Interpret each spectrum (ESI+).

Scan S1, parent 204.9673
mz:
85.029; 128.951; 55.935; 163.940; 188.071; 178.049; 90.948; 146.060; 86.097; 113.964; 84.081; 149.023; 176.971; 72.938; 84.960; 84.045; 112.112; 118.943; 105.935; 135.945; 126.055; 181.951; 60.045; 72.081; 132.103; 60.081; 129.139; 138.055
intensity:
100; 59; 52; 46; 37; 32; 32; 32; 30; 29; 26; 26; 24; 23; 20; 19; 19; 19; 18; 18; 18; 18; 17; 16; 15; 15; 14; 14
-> Reads as inorganic or metal-containing ion. This scan alone may not settle the call. Elutes at 1.8 min.

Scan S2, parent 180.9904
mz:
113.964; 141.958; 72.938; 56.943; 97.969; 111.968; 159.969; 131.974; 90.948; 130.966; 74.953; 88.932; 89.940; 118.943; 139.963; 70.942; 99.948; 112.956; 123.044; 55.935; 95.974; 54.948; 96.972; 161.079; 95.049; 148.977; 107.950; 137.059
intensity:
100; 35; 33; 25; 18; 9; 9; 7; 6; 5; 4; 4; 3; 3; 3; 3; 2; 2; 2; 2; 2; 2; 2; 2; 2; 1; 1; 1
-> Reads as inorganic or metal-containing ion. Elutes at 1.8 min.

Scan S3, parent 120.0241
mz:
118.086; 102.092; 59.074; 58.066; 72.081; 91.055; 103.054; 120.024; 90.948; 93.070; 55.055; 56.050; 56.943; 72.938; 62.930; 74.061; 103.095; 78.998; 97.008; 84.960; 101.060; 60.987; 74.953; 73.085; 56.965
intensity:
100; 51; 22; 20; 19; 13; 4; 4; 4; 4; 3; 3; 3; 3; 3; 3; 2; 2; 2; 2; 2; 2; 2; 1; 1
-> Reads as inorganic or metal-containing ion. This scan alone may not settle the call. Elutes at 1.8 min.

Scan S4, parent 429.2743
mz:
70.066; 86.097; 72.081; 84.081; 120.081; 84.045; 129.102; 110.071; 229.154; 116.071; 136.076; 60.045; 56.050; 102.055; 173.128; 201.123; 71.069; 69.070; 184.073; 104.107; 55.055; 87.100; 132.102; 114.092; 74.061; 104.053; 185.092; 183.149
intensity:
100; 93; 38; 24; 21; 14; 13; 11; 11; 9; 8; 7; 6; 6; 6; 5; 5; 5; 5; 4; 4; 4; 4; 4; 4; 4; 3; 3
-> Tentative formulas, best first: C25H37N2O4+, score 0.44. Fragments with one fitting formula: 120.081 C8H10N+, 116.071 C5H10NO2+, 110.071 C5H8N3+, 102.055 C4H8NO2+, 86.097 C5H12N+, 84.081 C5H10N+, 84.045 C4H6NO+, 72.081 C4H10N+, 70.066 C4H8N+, 60.045 C2H6NO+, 56.050 C3H6N+. Elutes at 2.3 min.

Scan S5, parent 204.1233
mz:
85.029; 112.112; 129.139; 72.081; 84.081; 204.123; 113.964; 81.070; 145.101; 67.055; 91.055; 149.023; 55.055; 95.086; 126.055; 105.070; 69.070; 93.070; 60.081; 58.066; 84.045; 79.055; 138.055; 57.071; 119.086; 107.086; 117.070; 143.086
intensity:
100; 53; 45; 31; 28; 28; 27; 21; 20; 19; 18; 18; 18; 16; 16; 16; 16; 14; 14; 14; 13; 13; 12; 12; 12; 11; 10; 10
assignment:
C4H5O2+; C7H14N+ (loss of C2H4O4); -; C4H10N+; C5H10N+; C9H18NO4+ (precursor); -; C6H9+; -; C5H7+; C7H7+; -; C4H7+; C7H11+; C6H8NO2+ (loss of C3H10O2); C8H9+ (loss of CH9NO4); C5H9+; C7H9+; C3H10N+; C3H8N+; C4H6NO+; C6H7+; C7H8NO2+ (loss of C2H10O2); C4H9+; -; C8H11+ (loss of CH7NO4); -; -
-> Tentative composition C9H18NO4+. Elutes at 2.7 min.
Chance of each structure for C9H18NO4 [M]+: Acetylcarnitine, CC(=O)OC(CC(=O)O)C[N+](C)(C)C 0.30; none of these 0.70

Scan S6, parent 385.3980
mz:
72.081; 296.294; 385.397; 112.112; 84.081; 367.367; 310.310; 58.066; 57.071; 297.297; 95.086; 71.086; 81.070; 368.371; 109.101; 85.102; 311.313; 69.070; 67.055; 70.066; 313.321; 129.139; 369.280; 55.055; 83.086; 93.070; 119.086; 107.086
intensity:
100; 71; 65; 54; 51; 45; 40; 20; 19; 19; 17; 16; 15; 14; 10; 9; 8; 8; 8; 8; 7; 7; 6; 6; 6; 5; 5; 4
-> Fragments with one fitting formula: 129.139 C7H17N2+, 112.112 C7H14N+, 109.101 C8H13+, 95.086 C7H11+, 93.070 C7H9+, 85.102 C6H13+, 84.081 C5H10N+, 83.086 C6H11+, 81.070 C6H9+, 72.081 C4H10N+, 71.086 C5H11+, 70.066 C4H8N+, 69.070 C5H9+, 67.055 C5H7+, 58.066 C3H8N+, 57.071 C4H9+, 55.055 C4H7+. Elutes at 2.8 min.

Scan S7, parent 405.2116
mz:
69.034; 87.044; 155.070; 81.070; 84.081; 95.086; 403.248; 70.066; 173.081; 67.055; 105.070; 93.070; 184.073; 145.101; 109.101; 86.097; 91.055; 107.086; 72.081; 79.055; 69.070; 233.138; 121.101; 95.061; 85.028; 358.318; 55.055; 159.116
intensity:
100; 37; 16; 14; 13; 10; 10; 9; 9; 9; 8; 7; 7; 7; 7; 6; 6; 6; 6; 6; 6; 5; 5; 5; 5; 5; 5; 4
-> Fragments with one fitting formula: 145.101 C11H13+, 121.101 C9H13+, 109.101 C8H13+, 107.086 C8H11+, 105.070 C8H9+, 95.086 C7H11+, 95.061 C5H7N2+, 93.070 C7H9+, 91.055 C7H7+, 87.044 C4H7O2+, 86.097 C5H12N+, 84.081 C5H10N+, 81.070 C6H9+, 79.055 C6H7+, 72.081 C4H10N+, 70.066 C4H8N+, 69.070 C5H9+, 69.034 C4H5O+, 67.055 C5H7+. Elutes at 2.8 min.

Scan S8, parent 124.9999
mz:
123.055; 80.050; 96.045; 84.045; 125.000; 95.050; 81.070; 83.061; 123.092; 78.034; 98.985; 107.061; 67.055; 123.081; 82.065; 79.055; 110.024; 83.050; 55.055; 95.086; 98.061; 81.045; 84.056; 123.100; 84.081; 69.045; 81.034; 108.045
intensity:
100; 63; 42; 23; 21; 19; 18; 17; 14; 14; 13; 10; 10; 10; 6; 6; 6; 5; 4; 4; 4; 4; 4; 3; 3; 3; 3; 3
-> Tentative composition C2H6O4P+. Possibly formed in the source. Elutes at 3.0 min.

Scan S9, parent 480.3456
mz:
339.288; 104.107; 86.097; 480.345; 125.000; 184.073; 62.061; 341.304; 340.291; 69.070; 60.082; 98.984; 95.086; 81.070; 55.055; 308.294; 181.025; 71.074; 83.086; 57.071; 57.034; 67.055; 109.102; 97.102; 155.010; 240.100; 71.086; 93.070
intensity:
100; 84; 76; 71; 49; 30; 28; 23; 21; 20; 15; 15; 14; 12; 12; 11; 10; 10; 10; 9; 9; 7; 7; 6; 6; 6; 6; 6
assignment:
C21H39O3+; C5H14NO+; C5H12N+; C24H51NO6P+ (precursor); C2H6O4P+; C5H15NO4P+; C2H8NO+; C21H41O3+; -; C5H9+; C3H10N+; H4O4P+; C7H11+; C6H9+; C4H7+; C20H38NO+; -; -; C6H11+; C4H9+; C3H5O+; C5H7+; C8H13+; C7H13+; C3H8O5P+; C8H19NO5P+; C5H11+; C7H9+
-> Probably LPC O-16:1, C24H50NO6P, as [M+H]+. Elutes at 3.0 min.

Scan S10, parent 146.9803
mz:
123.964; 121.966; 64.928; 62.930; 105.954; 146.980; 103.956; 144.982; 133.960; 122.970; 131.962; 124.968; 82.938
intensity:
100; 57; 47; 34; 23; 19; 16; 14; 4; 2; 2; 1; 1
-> Reads as inorganic or metal-containing ion. Elutes at 3.1 min.

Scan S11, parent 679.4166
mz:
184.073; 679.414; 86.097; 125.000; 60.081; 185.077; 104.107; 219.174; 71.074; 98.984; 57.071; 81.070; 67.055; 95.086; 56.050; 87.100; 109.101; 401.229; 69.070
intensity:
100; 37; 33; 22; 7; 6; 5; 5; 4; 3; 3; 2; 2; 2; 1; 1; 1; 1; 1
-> Fragments with one fitting formula: 86.097 C5H12N+, 60.081 C3H10N+. Elutes at 3.3 min.

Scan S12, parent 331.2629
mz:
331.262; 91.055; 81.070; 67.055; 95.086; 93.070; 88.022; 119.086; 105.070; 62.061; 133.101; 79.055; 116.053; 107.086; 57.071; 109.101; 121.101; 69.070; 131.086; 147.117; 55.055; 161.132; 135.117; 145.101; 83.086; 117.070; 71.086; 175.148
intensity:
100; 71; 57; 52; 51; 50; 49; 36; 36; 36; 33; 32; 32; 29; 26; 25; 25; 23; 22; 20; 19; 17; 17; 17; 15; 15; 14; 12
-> Fragments with one fitting formula: 161.132 C12H17+, 147.117 C11H15+, 145.101 C11H13+, 135.117 C10H15+, 133.101 C10H13+, 131.086 C10H11+, 121.101 C9H13+, 119.086 C9H11+, 117.070 C9H9+, 109.101 C8H13+, 107.086 C8H11+, 105.070 C8H9+, 95.086 C7H11+, 93.070 C7H9+, 91.055 C7H7+, 83.086 C6H11+, 81.070 C6H9+, 79.055 C6H7+, 71.086 C5H11+, 69.070 C5H9+, 67.055 C5H7+, 62.061 C2H8NO+, 57.071 C4H9+, 55.055 C4H7+. Elutes at 3.3 min.

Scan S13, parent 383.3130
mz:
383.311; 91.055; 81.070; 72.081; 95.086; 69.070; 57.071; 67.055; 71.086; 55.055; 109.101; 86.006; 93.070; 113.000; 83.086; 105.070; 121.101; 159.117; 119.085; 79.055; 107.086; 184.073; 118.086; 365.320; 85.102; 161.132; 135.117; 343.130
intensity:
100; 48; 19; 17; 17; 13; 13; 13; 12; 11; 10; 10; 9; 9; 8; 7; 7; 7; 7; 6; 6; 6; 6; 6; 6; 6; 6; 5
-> Fragments with one fitting formula: 161.132 C12H17+, 159.117 C12H15+, 135.117 C10H15+, 121.101 C9H13+, 119.085 C9H11+, 118.086 C5H12NO2+, 109.101 C8H13+, 107.086 C8H11+, 105.070 C8H9+, 95.086 C7H11+, 93.070 C7H9+, 91.055 C7H7+, 85.102 C6H13+, 83.086 C6H11+, 81.070 C6H9+, 79.055 C6H7+, 72.081 C4H10N+, 71.086 C5H11+, 69.070 C5H9+, 67.055 C5H7+, 57.071 C4H9+, 55.055 C4H7+. Elutes at 3.3 min.

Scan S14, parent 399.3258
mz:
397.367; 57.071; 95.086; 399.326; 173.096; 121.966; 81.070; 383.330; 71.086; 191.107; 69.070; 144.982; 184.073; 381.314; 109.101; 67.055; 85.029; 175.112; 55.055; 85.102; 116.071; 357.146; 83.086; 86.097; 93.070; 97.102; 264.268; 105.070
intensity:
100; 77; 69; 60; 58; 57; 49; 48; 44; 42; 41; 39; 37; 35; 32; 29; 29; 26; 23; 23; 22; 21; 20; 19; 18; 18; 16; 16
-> Fragments with one fitting formula: 116.071 C5H10NO2+, 109.101 C8H13+, 105.070 C8H9+, 97.102 C7H13+, 95.086 C7H11+, 93.070 C7H9+, 86.097 C5H12N+, 85.102 C6H13+, 85.029 C4H5O2+, 83.086 C6H11+, 81.070 C6H9+, 71.086 C5H11+, 69.070 C5H9+, 67.055 C5H7+, 57.071 C4H9+, 55.055 C4H7+. Elutes at 3.4 min.

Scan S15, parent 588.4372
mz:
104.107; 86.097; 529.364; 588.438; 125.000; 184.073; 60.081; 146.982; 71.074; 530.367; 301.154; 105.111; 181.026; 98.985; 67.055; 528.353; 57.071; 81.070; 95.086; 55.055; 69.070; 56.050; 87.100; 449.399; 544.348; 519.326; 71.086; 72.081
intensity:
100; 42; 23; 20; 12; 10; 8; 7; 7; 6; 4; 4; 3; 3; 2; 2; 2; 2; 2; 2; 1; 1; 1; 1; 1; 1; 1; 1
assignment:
C5H14NO+; C5H12N+; C27H55NaO6P+ (loss of C3H9N); C30H64NNaO6P+ (precursor); -; -; C3H10N+; C2H5NaO4P+; -; -; C13H27NaO4P+; -; -; -; -; -; -; -; -; -; -; -; -; -; -; -; -; -
-> Probably LPC O-22:0, C30H64NO6P, as [M+Na]+. Elutes at 3.4 min.

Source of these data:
Acquired on: Q Exactive Plus
Preparation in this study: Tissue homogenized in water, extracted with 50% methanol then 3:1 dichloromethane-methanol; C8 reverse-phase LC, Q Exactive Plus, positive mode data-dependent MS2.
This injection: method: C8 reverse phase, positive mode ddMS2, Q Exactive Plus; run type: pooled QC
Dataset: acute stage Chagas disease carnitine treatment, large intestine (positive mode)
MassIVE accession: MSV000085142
